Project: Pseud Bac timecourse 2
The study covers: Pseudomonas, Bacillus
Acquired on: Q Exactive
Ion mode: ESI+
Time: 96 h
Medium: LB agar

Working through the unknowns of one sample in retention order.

{"spectrum": 1, "rt_s": 136, "precursor_charge": "1+", "precursor_mz": 489.2355, "mz": [84.044, 86.097, 98.060, 102.055, 104.053, 116.071, 126.055, 132.102, 136.076, 153.103, 181.097, 183.149, 199.107, 201.106, 207.100, 209.092, 211.144, 215.139, 217.137, 229.101, 233.128, 245.078, 246.124, 261.123, 262.109, 263.142, 279.134, 340.133, 374.208, 376.188, 425.225], "intensity": [56, 453, 90, 35, 675, 499, 76, 76, 1000, 53, 313, 720, 91, 49, 66, 233, 830, 50, 103, 41, 654, 41, 42, 437, 37, 375, 549, 335, 349, 176, 34], "ion": ["C4H6NO+", "C5H12N+", "C5H8NO+", "", "C4H10NS+", "C5H10NO2+", "C6H8NO2+", "C6H14NO2+", "C8H10NO+", "C8H13N2O+", "C9H13N2O2+", "C10H19N2O+", "C9H15N2O3+", "C9H17N2OS+", "", "C10H13N2O3+", "C11H19N2O2+", "C10H19N2O3+", "C10H21N2OS+", "", "C13H17N2O2+", "C9H13N2O6+", "C13H16N3O2+", "C14H17N2O3+", "", "", "C14H19N2O4+", "C15H22N3O4S+", "C20H28N3O4+", "C19H26N3O5+", ""]}
Call: Tentative composition C21H37N4O7S+. This scan alone may not settle the call. Confidence 0.66.

{"spectrum": 2, "rt_s": 137, "precursor_charge": "1+", "precursor_mz": 514.2892, "mz": [86.096, 138.052, 155.082, 159.076, 187.071, 229.155, 269.111, 285.121, 286.124, 366.165, 367.169], "intensity": [80, 33, 34, 38, 80, 1000, 77, 88, 119, 36, 117], "ion": ["C5H12N+", "", "", "", "C7H11N2O4+", "C11H21N2O3+", "", "", "C8H20N3O8+", "", ""]}
Call: Tentative composition C23H40N5O8+. Another ion of the same compound would help confirm this. Confidence 0.58.

{"spectrum": 3, "rt_s": 137, "precursor_charge": "1+", "precursor_mz": 708.4316, "mz": [75.912, 91.122, 96.030, 112.001, 116.071, 130.829, 147.935, 169.133, 171.112, 171.149, 171.948, 174.819, 197.128, 199.107, 199.143, 213.123, 224.998, 234.162, 280.165, 296.196, 296.228, 298.176, 369.250, 379.233, 395.262, 397.245, 468.318, 478.299, 496.313], "intensity": [33, 39, 36, 33, 168, 36, 34, 368, 78, 143, 35, 36, 578, 231, 71, 1000, 41, 41, 210, 314, 37, 708, 155, 55, 59, 661, 152, 266, 873], "ion": ["", "", "", "", "C5H10NO2+", "", "", "C9H17N2O+", "C8H15N2O2+", "C9H19N2O+", "", "", "C10H17N2O2+", "C9H15N2O3+", "C10H19N2O2+", "C10H17N2O3+", "", "", "C14H22N3O3+", "C15H26N3O3+", "", "C14H24N3O4+", "", "", "C15H35N6O6+", "", "", "", "C24H42N5O6+"]}
Call: Likely CC(C)C(NC(=O)C(NC(=O)C1CCCN1C(=O)C(N)C(C)O)C(C)C)C(=O)NC(C(=O)N1CCCC1C(=O)N1CCCC1C(=O)O)C(C)C or a close isomer (C34H57N7O9, [M+H]+). Class: Polypeptides. Confidence 0.78.
Candidates for C34H57N7O9 [M+H]+, with the chance of each: 0.78 CC(C)C(NC(=O)C(NC(=O)C1CCCN1C(=O)C(N)C(C)O)C(C)C)C(=O)NC(C(=O)N1CCCC1C(=O)N1CCCC1C(=O)O)C(C)C; 0.22 not listed

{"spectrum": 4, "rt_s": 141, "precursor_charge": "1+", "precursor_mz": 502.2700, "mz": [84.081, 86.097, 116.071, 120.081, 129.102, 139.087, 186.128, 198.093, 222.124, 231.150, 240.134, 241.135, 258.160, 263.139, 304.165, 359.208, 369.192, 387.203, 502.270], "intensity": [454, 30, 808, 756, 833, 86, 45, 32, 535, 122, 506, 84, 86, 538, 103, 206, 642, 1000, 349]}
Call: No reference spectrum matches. Formula candidates: C22H40N5O6S+ 0.10. Low-mass fragments fit 139.087 C7H11N2O+, 129.102 C6H13N2O+, 120.081 C8H10N+, 116.071 C5H10NO2+, 84.081 C5H10N+. Commonly read as 120.081 (phenylalanine immonium), 84.081 (lysine or pipecolate immonium), though other structures fit.

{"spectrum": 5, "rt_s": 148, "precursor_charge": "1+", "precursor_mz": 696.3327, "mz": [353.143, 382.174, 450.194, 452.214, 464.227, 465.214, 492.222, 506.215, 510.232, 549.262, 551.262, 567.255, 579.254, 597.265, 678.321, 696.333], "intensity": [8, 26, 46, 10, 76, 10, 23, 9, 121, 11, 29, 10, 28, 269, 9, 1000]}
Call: [M+Na]+ of C32H47N7O9; a weak lead is CC(C)C(NC(=O)C(CO)NC(=O)C(CCC(N)=O)NC(=O)C1CCCN1C(=O)C1CCCN1C(=O)C(N)Cc1ccccc1)C(=O)O or something close to it. Confidence 0.64.
Candidates for C32H47N7O9 [M+Na]+, with the chance of each: 0.64 CC(C)C(NC(=O)C(CO)NC(=O)C(CCC(N)=O)NC(=O)C1CCCN1C(=O)C1CCCN1C(=O)C(N)Cc1ccccc1)C(=O)O; 0.36 not listed

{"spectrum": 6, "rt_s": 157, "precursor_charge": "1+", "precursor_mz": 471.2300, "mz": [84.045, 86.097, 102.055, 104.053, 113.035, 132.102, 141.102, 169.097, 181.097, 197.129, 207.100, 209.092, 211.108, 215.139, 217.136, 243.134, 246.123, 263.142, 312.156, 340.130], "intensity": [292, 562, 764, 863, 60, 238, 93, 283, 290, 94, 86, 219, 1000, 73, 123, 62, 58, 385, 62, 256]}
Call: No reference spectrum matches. Formula candidates: C26H35N2O4S+ 0.23. Low-mass fragments fit 132.102 C6H14NO2+, 113.035 C4H5N2O2+, 102.055 C4H8NO2+, 86.097 C5H12N+, 84.045 C4H6NO+. Commonly read as 86.097 (leucine or isoleucine immonium), 84.045 (glutamate or glutamine fragment), though other structures fit.

{"spectrum": 7, "rt_s": 157, "precursor_charge": "1+", "precursor_mz": 805.3899, "mz": [101.071, 115.087, 198.124, 206.100, 226.118, 251.122, 277.337, 279.117, 313.151, 323.171, 337.787, 428.216, 430.231, 502.598, 527.283, 528.060], "intensity": [59, 62, 60, 49, 221, 146, 35, 48, 37, 70, 32, 39, 64, 34, 1000, 34], "ion": ["C4H9N2O+", "C5H11N2O+", "C9H16N3O2+", "", "C10H16N3O3+", "", "", "", "", "", "", "", "", "", "", ""]}
Call: C37H57N8O10S+; most likely C37H56N8O10S as [M+H]+. No structure assigned. Confidence 0.90.
Candidates for C37H56N8O10S [M+H]+, with the chance of each: 0.19 CSCCC(N)C(=O)NC(Cc1ccccc1)C(=O)N1CCCC1C(=O)N1CCCC1C(=O)NC(CCC(N)=O)C(=O)NC(CO)C(=O)NC(C(=O)O)C(C)C (in silico); 0.81 not listed

{"spectrum": 8, "rt_s": 157, "precursor_charge": "1+", "precursor_mz": 618.2654, "mz": [84.045, 86.097, 87.055, 101.071, 116.071, 120.081, 122.861, 134.072, 141.102, 142.968, 152.083, 167.082, 180.077, 183.149, 194.901, 195.076, 202.134, 211.108, 211.144, 217.134, 229.154, 245.128, 247.155, 259.075, 265.166, 275.150, 276.133, 277.119, 293.161, 325.151, 326.207, 356.127, 360.192, 475.199, 503.193, 538.232], "intensity": [61, 62, 260, 52, 174, 93, 40, 80, 231, 37, 412, 156, 51, 280, 40, 174, 70, 873, 343, 1000, 224, 318, 324, 223, 79, 229, 63, 44, 548, 261, 327, 172, 159, 257, 73, 49], "ion": ["C4H6NO+", "C5H12N+", "C3H7N2O+", "C4H9N2O+", "C5H10NO2+", "C8H10N+", "", "C7H8N3+", "C7H13N2O+", "", "C7H10N3O+", "C8H11N2O2+", "C8H10N3O2+", "C10H19N2O+", "", "C9H11N2O3+", "C12H16N3+", "C10H15N2O3+", "C11H19N2O2+", "C13H17N2O+", "C11H21N2O3+", "C14H17N2O2+", "", "C18H11O2+", "", "", "", "", "C14H21N4O3+", "", "C16H28N3O4+", "", "", "", "", "C27H37KN3O6+"]}
Call: Tentative composition C29H42KN5NaO6+. Another ion of the same compound would help confirm this. Confidence 0.70.

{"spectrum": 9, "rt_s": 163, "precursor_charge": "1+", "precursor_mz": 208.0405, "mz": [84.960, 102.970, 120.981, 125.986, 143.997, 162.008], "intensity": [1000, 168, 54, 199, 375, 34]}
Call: Likely calcium adduct ion: CaC7H10N3O2+. Confidence 0.80.

{"spectrum": 10, "rt_s": 168, "precursor_charge": "1+", "precursor_mz": 636.2844, "mz": [152.032, 170.042, 233.129, 247.105, 261.124, 283.127, 348.153, 376.147, 376.190, 394.159, 477.197, 505.192, 523.201, 568.248, 590.228, 636.286], "intensity": [40, 18, 36, 44, 16, 30, 107, 127, 13, 153, 17, 46, 418, 29, 83, 1000], "ion": ["C5H7NNaO3+", "C5H9NNaO4+", "C13H17N2O2+", "", "", "C11H20N2NaO5+", "", "", "", "", "", "C21H30N4NaO9+", "", "", "", "C27H43N5NaO11+ (precursor)"]}
Call: C27H43N5NaO11+; most likely C27H43N5O11 as [M+Na]+. No structure assigned. Class: Polypeptides. Another ion of the same compound would help confirm this. Confidence 0.89.

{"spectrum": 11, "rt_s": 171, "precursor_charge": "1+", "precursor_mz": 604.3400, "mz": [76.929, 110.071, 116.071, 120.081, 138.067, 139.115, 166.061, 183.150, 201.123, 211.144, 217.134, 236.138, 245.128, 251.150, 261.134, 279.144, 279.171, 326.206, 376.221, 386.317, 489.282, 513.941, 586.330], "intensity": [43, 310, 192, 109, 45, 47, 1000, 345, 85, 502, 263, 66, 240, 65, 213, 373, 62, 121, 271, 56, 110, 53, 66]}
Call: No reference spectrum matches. No confident formula. Low-mass fragments fit 120.081 C8H10N+, 116.071 C5H10NO2+, 110.071 C5H8N3+. Commonly read as 110.071 (histidine immonium), though other structures fit.

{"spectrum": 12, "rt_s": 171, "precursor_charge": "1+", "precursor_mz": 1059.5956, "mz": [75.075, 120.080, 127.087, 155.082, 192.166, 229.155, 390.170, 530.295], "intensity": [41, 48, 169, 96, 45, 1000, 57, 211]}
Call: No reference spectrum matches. No confident formula. Low-mass fragments fit 155.082 C7H11N2O2+, 127.087 C6H11N2O+.

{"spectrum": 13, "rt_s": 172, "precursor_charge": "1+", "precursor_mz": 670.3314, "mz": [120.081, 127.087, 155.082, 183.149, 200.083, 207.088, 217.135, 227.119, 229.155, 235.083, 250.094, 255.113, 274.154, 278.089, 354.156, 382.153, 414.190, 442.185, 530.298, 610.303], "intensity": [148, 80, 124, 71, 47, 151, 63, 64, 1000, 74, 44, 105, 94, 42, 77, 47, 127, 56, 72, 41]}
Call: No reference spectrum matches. No confident formula. Low-mass fragments fit 155.082 C7H11N2O2+, 127.087 C6H11N2O+, 120.081 C8H10N+.

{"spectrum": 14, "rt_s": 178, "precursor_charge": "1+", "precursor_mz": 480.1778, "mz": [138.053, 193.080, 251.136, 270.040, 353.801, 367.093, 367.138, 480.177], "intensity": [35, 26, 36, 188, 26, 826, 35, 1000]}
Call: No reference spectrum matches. Formula candidates: C20H31N3NaO7S+ 0.15.

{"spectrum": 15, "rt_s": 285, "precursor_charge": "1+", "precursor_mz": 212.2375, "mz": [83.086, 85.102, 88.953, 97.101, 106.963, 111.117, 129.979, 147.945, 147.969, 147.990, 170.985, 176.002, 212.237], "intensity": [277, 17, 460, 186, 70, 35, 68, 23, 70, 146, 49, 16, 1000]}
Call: The ion is C14H30N+.

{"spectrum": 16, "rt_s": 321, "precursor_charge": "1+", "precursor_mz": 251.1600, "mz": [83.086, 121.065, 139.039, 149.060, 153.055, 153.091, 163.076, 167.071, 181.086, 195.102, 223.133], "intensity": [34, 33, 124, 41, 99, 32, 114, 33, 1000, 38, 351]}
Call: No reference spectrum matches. No confident formula.
